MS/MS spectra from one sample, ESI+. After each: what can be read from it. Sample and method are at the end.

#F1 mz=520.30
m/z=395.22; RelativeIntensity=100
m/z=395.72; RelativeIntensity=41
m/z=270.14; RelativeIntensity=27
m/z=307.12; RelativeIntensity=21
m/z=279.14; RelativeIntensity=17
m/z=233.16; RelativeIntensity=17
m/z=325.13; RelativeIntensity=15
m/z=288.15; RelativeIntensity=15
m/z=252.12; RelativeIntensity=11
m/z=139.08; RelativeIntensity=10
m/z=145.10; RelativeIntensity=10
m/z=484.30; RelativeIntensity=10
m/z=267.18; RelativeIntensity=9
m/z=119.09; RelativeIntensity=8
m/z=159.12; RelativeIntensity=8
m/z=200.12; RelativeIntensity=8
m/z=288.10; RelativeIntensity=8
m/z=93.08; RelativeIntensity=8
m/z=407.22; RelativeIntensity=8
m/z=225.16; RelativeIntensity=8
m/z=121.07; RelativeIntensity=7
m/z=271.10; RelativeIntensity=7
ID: Best ion formula, uncertain: C22H42N5O9+. This spectrum alone may not be enough to confirm it. Estimated probability 0.57. Retention time: 2.4 min.

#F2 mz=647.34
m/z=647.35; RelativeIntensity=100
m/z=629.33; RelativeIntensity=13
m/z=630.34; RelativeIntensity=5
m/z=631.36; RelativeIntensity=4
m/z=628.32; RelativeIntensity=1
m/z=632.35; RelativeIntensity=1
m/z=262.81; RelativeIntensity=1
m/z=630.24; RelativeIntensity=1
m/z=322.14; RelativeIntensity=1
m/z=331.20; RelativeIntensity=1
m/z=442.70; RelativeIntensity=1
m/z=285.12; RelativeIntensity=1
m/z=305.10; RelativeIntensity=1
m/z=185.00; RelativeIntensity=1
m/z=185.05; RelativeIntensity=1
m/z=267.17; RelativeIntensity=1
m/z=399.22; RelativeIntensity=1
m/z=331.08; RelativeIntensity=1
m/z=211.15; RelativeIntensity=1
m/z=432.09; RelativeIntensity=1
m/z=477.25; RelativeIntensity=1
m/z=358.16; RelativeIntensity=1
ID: Best ion formula, uncertain: C33H52NaO11+. Another ion of the same compound would help confirm this. Estimated probability 0.87. Retention time: 2.4 min.

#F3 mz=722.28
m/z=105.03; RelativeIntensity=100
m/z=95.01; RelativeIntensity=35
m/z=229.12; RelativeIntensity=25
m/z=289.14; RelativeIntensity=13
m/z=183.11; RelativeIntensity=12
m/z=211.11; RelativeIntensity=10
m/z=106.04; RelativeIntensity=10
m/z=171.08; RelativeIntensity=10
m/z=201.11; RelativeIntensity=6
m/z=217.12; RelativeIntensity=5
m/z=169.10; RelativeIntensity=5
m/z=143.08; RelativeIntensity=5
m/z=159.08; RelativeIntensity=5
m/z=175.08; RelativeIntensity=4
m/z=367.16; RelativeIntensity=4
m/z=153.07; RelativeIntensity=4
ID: Best ion formula, uncertain: C38H44NO13+. Estimated probability 0.58. Retention time: 4.0 min.
Chance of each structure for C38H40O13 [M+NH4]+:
  CC(=O)OCC12C(OC(=O)c3ccoc3)CC3C(OC(=O)c4ccccc4)C1(OC3(C)C)C(C)(O)CC(OC(=O)c1ccccc1)C2OC(C)=O, p=0.21
  not listed, p=0.79

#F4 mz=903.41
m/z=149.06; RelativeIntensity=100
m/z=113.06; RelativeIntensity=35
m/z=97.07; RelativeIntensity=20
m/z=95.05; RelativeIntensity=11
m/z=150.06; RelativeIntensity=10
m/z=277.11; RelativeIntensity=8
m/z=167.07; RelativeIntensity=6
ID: [M+H-H2O]+ of C50H64O16; a weak lead is Deschlorothricin, COc1cccc(C)c1C(=O)OC1CC(OC2C(O)CC(OC3CCCC4C3C=CC3CCCCC=CC5C=C(C(=O)O)C(C)CC56OC(=O)C(=C6O)OC(=O)C34C)OC2C)OC(C)C1O or something close to it. Estimated probability 0.56. Retention time: 4.2 min.
Chance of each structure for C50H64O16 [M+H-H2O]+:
  Deschlorothricin, COc1cccc(C)c1C(=O)OC1CC(OC2C(O)CC(OC3CCCC4C3C=CC3CCCCC=CC5C=C(C(=O)O)C(C)CC56OC(=O)C(=C6O)OC(=O)C34C)OC2C)OC(C)C1O, p=0.37
  not listed, p=0.63

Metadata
MS platform: Maxis II HD Bruker q-TOF
Run type: standard
Dataset: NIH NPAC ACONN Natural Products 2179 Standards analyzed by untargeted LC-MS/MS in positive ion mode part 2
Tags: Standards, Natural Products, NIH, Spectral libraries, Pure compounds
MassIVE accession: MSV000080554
